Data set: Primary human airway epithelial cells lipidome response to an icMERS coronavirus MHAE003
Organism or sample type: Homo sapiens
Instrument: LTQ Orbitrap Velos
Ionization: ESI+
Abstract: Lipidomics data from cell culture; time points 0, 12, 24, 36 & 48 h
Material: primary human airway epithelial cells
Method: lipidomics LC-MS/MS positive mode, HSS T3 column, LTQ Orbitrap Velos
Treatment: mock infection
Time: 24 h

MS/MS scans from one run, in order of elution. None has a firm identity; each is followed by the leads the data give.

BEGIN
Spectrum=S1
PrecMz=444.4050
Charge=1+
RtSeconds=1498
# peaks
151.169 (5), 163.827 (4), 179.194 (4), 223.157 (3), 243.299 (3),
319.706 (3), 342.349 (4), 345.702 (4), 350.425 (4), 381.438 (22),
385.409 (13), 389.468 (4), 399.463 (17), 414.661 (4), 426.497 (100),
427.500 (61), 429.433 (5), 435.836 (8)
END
Best ion formula, uncertain: C26H54NO4+. A better scan would help confirm this. Some main peaks are unassigned, so the spectrum may be mixed.

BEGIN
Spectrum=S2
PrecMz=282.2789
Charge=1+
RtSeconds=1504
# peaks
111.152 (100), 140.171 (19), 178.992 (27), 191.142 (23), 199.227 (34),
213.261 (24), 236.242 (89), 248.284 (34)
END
The ion is C18H36NO+. Some main peaks are unassigned, so the spectrum may be mixed.

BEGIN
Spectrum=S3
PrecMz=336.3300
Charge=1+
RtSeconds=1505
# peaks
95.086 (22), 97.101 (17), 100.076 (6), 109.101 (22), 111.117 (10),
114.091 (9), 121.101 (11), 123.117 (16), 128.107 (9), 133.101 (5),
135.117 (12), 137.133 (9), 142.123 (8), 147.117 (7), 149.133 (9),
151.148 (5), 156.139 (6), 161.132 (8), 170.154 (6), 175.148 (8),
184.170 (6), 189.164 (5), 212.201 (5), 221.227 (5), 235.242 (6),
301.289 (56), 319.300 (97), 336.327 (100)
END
Fragments with one fitting formula: 135.117 C10H15+, 133.101 C10H13+, 123.117 C9H15+, 121.101 C9H13+, 111.117 C8H15+, 109.101 C8H13+, 97.101 C7H13+, 95.086 C7H11+.

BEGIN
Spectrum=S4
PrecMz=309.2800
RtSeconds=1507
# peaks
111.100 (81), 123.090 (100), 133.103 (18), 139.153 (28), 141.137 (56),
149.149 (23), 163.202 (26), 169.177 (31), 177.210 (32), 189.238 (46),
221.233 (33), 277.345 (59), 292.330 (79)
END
Best ion formula, uncertain: C20H37O2+. A better scan would help confirm this. Some main peaks are unassigned, so the spectrum may be mixed.

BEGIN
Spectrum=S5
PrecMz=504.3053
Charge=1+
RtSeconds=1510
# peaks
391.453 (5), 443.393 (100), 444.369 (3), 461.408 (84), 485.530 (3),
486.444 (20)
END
The ion is C23H48NNaO7P+. A better scan would help confirm this. Some main peaks are unassigned, so the spectrum may be mixed.

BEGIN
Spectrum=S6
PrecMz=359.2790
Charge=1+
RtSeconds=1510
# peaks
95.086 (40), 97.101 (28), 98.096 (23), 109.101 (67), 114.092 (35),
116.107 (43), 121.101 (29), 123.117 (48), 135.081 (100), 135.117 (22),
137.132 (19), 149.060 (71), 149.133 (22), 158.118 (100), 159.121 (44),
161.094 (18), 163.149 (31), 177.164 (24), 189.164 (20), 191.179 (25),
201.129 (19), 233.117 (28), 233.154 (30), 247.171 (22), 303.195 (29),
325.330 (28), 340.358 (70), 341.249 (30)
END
Fragments with one fitting formula: 163.149 C12H19+, 149.133 C11H17+, 137.132 C10H17+, 135.117 C10H15+, 123.117 C9H15+, 121.101 C9H13+, 109.101 C8H13+, 98.096 C6H12N+, 97.101 C7H13+, 95.086 C7H11+.

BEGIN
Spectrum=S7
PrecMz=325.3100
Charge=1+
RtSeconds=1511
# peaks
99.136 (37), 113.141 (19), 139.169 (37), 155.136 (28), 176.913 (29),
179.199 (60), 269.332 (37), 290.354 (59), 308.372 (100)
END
The ion is C21H41O2+. A better scan would help confirm this. Some main peaks are unassigned, so the spectrum may be mixed.

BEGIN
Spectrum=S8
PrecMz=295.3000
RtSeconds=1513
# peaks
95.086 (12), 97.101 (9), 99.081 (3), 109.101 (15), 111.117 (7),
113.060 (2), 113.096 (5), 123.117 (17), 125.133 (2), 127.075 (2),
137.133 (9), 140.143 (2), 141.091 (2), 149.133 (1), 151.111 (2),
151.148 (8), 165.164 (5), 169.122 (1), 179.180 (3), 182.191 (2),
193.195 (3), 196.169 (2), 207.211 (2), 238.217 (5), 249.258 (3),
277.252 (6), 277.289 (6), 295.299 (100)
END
Best ion formula, uncertain: C20H39O+. (p = 0.90).
Annotated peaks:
95.086 C7H11+
97.101 C7H13+
99.081 C6H11O+
109.101 C8H13+
111.117 C8H15+
113.096 C7H13O+
123.117 C9H15+
125.133 C9H17+
137.133 C10H17+
149.133 C11H17+
151.148 C11H19+
165.164 C12H21+
179.180 C13H23+
193.195 C14H25+
207.211 C15H27+
249.258 C18H33+
277.289 C20H37+
295.299 C20H39O+ precursor

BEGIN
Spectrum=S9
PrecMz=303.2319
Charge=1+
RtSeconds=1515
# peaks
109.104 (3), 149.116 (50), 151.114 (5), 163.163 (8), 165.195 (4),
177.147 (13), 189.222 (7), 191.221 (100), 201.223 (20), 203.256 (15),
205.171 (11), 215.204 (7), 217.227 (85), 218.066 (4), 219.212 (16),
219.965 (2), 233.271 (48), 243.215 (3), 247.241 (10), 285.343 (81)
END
The ion is C20H31O2+. A better scan would help confirm this. Some main peaks are unassigned, so the spectrum may be mixed.

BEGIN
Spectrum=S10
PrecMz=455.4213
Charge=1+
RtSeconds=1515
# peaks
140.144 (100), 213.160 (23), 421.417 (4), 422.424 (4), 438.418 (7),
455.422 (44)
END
Candidate ion formulas, none certain: C27H55N2O3+, score 0.24. Fragments with one fitting formula: 140.144 C9H18N+.

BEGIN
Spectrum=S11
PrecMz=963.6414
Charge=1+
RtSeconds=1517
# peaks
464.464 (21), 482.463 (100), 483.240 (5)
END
A weak lead: LPE 18:0, C23H48NO7P, [2M+H]+. Another ion of the same compound would help confirm this. (p = 0.52)

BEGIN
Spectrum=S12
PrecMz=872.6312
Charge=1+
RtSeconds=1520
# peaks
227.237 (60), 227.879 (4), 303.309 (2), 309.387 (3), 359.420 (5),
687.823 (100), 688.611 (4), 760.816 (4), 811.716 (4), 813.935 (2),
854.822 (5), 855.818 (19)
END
Best ion formula, uncertain: C44H90NO15+. A better scan would help confirm this. Some main peaks are unassigned, so the spectrum may be mixed.

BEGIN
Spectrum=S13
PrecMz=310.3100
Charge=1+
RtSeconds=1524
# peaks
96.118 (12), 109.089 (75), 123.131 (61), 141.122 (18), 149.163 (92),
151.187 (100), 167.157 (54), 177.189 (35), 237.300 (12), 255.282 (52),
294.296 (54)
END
Best ion formula, uncertain: C20H40NO+. A better scan would help confirm this. Some main peaks are unassigned, so the spectrum may be mixed.

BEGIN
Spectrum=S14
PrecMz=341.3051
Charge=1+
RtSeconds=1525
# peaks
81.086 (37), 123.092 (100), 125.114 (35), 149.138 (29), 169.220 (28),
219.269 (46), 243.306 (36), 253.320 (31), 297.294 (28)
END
The ion is C21H41O3+. A better scan would help confirm this. Some main peaks are unassigned, so the spectrum may be mixed.

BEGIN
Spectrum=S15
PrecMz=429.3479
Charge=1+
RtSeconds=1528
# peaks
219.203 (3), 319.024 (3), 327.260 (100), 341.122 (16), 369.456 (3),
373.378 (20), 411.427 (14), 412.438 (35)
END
Best ion formula, uncertain: C27H45N2O2+. A better scan would help confirm this. Some main peaks are unassigned, so the spectrum may be mixed.
